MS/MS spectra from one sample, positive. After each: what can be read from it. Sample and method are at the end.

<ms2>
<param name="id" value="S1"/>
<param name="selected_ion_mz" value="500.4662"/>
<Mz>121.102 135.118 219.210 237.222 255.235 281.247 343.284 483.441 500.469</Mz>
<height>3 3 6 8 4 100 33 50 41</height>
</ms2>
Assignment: Best ion formula, uncertain: C30H62NO4+. Retention 419 s.

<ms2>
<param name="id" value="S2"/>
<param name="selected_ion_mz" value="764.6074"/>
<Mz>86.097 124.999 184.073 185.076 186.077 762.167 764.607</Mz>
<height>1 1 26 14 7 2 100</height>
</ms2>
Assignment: Likely the lipid PC 34:0 (C42H84NO8P, [M+H]+). What was isolated is the M+2 isotope of that ion. Retention 425 s.

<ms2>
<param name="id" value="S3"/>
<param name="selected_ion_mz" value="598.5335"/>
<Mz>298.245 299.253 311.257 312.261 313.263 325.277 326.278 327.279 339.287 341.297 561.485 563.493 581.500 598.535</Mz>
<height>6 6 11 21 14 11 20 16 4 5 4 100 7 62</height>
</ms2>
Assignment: Mass differences fit H2O + NH3 to 563.493. Best ion formula, uncertain: C36H70NO5+. What was isolated is the M+2 isotope of that ion. Retention 437 s.

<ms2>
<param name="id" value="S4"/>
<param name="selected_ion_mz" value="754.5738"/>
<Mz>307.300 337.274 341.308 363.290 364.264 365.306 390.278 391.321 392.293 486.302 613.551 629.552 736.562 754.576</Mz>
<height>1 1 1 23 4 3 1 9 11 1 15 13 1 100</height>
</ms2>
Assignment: Mass differences fit C2H8NO4P to 613.551. Tentatively the lipid PE O-38:4 (C43H80NO7P, [M+H]+). Retention 446 s.

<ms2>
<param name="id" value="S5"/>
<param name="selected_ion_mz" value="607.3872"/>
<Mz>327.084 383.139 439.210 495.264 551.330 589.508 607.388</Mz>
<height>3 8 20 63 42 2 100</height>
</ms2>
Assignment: C38H56O4P+; most likely C38H55O4P as [M+H]+. No structure assigned. Retention 457 s.
Candidates for C38H55O4P [M+H]+, with the chance of each: CC(C)(C)c1ccc(OP(=O)(Oc2ccc(C(C)(C)C)cc2C(C)(C)C)Oc2ccc(C(C)(C)C)cc2C(C)(C)C)cc1 (in silico) (0.16); (2-tert-butylphenyl) bis(2,4-ditert-butylphenyl) phosphate, CC(C)(C)c1ccc(OP(=O)(Oc2ccccc2C(C)(C)C)Oc2ccc(C(C)(C)C)cc2C(C)(C)C)c(C(C)(C)C)c1 (0.04); none of these (0.80)

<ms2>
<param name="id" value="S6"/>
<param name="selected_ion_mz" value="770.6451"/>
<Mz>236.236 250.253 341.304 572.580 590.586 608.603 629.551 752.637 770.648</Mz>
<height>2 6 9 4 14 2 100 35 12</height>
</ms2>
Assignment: The ion is C45H88NO8+. Retention 460 s.

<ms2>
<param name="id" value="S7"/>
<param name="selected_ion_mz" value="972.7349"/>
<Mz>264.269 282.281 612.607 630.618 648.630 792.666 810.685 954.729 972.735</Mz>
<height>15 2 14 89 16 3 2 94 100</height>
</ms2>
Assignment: Mass differences fit C12H20O10 to 648.630. The ion is C54H102NO13+. Class: Sphingolipids. Retention 461 s.

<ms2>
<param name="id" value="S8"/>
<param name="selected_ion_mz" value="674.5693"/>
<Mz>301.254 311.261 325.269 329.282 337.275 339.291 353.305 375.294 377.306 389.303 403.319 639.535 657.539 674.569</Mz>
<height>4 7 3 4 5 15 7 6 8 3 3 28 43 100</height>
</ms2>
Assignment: Mass differences fit NH3 to 657.539. Best ion formula, uncertain: C42H76NO5+. Retention 468 s.

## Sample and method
Species: Homo sapiens
Sample: treatment: BSA-oleate; dose: 200 µM oleate for 24 h; material: HuH-7_Lok liver cell line cells; strain: HuH-7_Lok; medium: delipidated serum DMEM; genotype: TM6SF2 knockdown (shRNA)
Title: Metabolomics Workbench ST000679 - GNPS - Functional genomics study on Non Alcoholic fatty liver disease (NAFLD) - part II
Keywords: Metabolomics Workbench, ST000679, MS analysis
